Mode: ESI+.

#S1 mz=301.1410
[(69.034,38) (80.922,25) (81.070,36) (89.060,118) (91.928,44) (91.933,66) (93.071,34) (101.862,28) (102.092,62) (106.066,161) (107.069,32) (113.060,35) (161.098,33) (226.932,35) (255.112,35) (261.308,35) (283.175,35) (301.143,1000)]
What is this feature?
Tentative composition C16H22NaO4+. This spectrum alone may not be enough to confirm it. Retention 135 s.

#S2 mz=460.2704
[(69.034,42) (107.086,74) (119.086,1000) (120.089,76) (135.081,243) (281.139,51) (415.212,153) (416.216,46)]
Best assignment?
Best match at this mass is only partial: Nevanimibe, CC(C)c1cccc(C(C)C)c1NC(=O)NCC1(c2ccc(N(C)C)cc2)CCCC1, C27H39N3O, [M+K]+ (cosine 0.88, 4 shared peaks). No confident formula. Mass differences fit C2H7N to 415.212. Small ions: 119.086 C9H11+, 107.086 C8H11+. Retention 127 s.

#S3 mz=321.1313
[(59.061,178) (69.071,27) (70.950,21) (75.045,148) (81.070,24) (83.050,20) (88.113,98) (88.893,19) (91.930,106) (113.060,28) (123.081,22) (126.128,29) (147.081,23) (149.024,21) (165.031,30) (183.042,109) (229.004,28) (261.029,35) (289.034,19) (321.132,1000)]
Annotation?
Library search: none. Tentative formulas, best first: C13H17N6O4+ (score 0.26, explains 72%). Small ions: 126.128 C8H16N+, 88.113 C5H14N+, 81.070 C6H9+, 75.045 C3H7O2+, 69.071 C5H9+, 59.061 C2H7N2+. Retention 121 s.

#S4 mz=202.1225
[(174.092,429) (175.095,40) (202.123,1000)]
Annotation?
[M+H]+ of C13H15NO; best candidate, uncertain: 6-ethoxy-2,4-dimethylquinoline, CCOc1ccc2nc(C)cc(C)c2c1. Retention 133 s.
Possible structures for C13H15NO [M+H]+ (probability): 6-ethoxy-2,4-dimethylquinoline, CCOc1ccc2nc(C)cc(C)c2c1 (0.67) | not listed (0.33)
Peak assignments: 174.092 = C11H12NO+ | 202.123 = C13H16NO+ precursor

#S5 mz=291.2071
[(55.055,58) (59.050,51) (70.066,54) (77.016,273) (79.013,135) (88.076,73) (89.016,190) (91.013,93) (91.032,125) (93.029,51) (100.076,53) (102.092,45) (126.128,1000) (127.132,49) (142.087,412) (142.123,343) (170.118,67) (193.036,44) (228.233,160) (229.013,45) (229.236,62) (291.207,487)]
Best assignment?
C17H27N2O2+; most likely C17H26N2O2 as [M+H]+. No structure assigned. Retention 119 s.
Peak assignments: 55.055 = C4H7+ | 59.050 = C3H7O+ | 70.066 = C4H8N+ | 88.076 = C4H10NO+ | 100.076 = C5H10NO+ | 102.092 = C5H12NO+ | 126.128 = C8H16N+ | 142.087 = C7H12NO2+ | 142.123 = C8H16NO+ | 170.118 = C9H16NO2+ | 291.207 = C17H27N2O2+ precursor

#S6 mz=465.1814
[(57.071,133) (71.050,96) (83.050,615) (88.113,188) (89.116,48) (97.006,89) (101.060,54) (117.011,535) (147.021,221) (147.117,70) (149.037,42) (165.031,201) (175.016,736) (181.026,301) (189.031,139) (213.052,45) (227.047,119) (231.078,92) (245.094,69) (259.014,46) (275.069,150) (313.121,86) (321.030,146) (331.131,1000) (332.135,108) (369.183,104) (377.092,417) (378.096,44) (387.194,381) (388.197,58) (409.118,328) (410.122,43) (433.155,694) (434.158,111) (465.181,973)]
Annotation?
Tentative composition C20H35O8P2+. This ion alone may not settle the call. Retention 125 s.
Peak assignments: 57.071 = C4H9+ | 71.050 = C4H7O+ | 83.050 = C5H7O+ | 97.006 = CH6O3P+ | 101.060 = C5H9O2+ | 147.021 = C5H8O3P+ | 147.117 = C11H15+ | 149.037 = C5H10O3P+ | 165.031 = C5H10O4P+ | 175.016 = C6H8O4P+ | 181.026 = C5H10O5P+ | 189.031 = C7H10O4P+ | 227.047 = C10H12O4P+ | 231.078 = C10H16O4P+ | 245.094 = C11H18O4P+ | 259.014 = C6H13O7P2+ | 313.121 = C15H22O5P+ | 321.030 = C11H15O7P2+ | 369.183 = C19H30O5P+ | 377.092 = C15H23O7P2+ | 409.118 = C16H27O8P2+ | 433.155 = C19H31O7P2+ | 465.181 = C20H35O8P2+ precursor

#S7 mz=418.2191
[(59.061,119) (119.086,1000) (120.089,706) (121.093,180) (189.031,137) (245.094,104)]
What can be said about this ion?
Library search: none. Tentative formulas, best first: C18H32N3O8+ (score 0.11, explains 81%). Small ions: 119.086 C9H11+, 59.061 C2H7N2+. Retention 133 s.

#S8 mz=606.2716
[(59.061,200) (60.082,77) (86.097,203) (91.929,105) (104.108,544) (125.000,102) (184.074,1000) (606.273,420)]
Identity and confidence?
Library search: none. No confident formula. Small ions: 104.108 C5H14NO+, 86.097 C5H12N+, 60.082 C3H10N+, 59.061 C2H7N2+. Possible markers: 104.108 (choline). Retention 132 s.

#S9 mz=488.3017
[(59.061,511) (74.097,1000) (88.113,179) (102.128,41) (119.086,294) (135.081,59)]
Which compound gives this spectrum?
Tentatively glycocholic acid, CC(CCC(=O)NCC(=O)O)C1CCC2C3C(O)CC4CC(O)CCC4(C)C3CC(O)C12C or a related isomer (C26H43NO6, [M+Na]+). This ion alone may not settle the call. Retention 120 s.
Peak assignments: 74.097 = C4H12N+ | 88.113 = C5H14N+ | 102.128 = C6H16N+ | 119.086 = C9H11+ | 135.081 = C9H11O+

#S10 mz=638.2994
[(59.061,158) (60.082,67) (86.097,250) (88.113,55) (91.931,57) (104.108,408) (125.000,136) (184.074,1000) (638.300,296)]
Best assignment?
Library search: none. No confident formula. Small ions: 104.108 C5H14NO+, 88.113 C5H14N+, 86.097 C5H12N+, 60.082 C3H10N+, 59.061 C2H7N2+. Possible markers: 104.108 (choline). Retention 119 s.

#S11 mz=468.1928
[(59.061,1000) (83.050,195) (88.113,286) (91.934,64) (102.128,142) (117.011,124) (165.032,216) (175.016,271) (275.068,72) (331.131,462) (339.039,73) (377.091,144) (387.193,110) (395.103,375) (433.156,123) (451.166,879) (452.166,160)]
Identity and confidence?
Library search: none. Tentative formulas, best first: C21H31N3O7P+ (score 0.19, explains 84%). Mass differences fit H2O + NH3 to 433.156. Small ions: 102.128 C6H16N+, 88.113 C5H14N+, 59.061 C2H7N2+. Retention 118 s.

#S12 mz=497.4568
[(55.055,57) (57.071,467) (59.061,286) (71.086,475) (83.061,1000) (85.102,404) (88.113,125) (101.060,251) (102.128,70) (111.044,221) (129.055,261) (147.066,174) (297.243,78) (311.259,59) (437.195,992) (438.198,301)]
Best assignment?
Tentative composition C31H61O4+. Some main peaks are unassigned, so the spectrum may be mixed. Retention 123 s.

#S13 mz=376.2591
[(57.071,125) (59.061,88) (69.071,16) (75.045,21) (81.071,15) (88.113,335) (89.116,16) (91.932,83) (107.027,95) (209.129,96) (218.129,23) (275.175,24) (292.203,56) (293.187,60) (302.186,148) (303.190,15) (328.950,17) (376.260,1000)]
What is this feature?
[M+H]+ of C21H33N3O3; best candidate, uncertain: CC(C)(C)C(=O)Nc1cc(NC(=O)C(C)(C)C)cc(NC(=O)C(C)(C)C)c1. Likely class: Benzene and substituted derivatives. Retention 129 s.
Possible structures for C21H33N3O3 [M+H]+ (probability): CC(C)(C)C(=O)Nc1cc(NC(=O)C(C)(C)C)cc(NC(=O)C(C)(C)C)c1 (0.63) | CC(C)(C)C(=O)Nc1cccc(NC(=O)C(C)(C)C)c1NC(=O)C(C)(C)C (0.04) | N-[3,5-bis(2-methylbutanoylamino)phenyl]-2-methylbutanamide, CCC(C)C(=O)Nc1cc(NC(=O)C(C)CC)cc(NC(=O)C(C)CC)c1 (0.04) | CC(C)CC(=O)Nc1cc(NC(=O)C(C)(C)C)cc(NC(=O)C(C)(C)C)c1 (0.03) | not listed (0.26)
Peak assignments: 57.071 = C4H9+ | 59.061 = C2H7N2+ | 69.071 = C5H9+ | 75.045 = C3H7O2+ | 81.071 = C6H9+ | 88.113 = C5H14N+ | 209.129 = C11H17N2O2+ | 218.129 = C12H16N3O+ | 292.203 = C16H26N3O2+ | 293.187 = C16H25N2O3+ | 302.186 = C17H24N3O2+ | 376.260 = C21H34N3O3+ precursor

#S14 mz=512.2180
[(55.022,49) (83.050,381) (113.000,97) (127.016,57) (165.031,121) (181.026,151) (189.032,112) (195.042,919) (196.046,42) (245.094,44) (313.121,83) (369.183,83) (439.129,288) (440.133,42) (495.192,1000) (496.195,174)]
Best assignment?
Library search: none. Tentative formulas, best first: C21H40NO9P2+ (score 0.54, explains 88%). Assuming C21H40NO9P2+: fragment formulas: 495.192 C21H37O9P2+, 439.129 C17H29O9P2+, 369.183 C19H30O5P+, 313.121 C15H22O5P+, 245.094 C11H18O4P+, 195.042 C6H12O5P+, 189.032 C7H10O4P+, 181.026 C5H10O5P+, 165.031 C5H10O4P+, 127.016 C2H8O4P+, 113.000 CH6O4P+, 83.050 C5H7O+. Mass differences fit NH3 to 495.192. Retention 126 s.

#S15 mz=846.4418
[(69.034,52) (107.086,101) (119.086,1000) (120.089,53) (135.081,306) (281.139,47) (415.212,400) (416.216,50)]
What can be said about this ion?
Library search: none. No confident formula. Small ions: 119.086 C9H11+, 107.086 C8H11+, 69.034 C4H5O+. Retention 131 s.

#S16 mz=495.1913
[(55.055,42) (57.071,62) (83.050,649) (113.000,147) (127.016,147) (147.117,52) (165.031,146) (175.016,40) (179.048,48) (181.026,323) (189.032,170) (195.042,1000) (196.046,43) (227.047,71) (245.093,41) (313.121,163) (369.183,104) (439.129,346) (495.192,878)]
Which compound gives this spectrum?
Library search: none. Tentative formulas, best first: C21H37O9P2+ (score 0.29, explains 92%). Mass differences fit C4H8 to 439.129. Small ions: 147.117 C11H15+, 57.071 C4H9+. Retention 126 s.

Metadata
Organism or sample type: Homo sapiens
Acquired on: Q-Exactive
Preparation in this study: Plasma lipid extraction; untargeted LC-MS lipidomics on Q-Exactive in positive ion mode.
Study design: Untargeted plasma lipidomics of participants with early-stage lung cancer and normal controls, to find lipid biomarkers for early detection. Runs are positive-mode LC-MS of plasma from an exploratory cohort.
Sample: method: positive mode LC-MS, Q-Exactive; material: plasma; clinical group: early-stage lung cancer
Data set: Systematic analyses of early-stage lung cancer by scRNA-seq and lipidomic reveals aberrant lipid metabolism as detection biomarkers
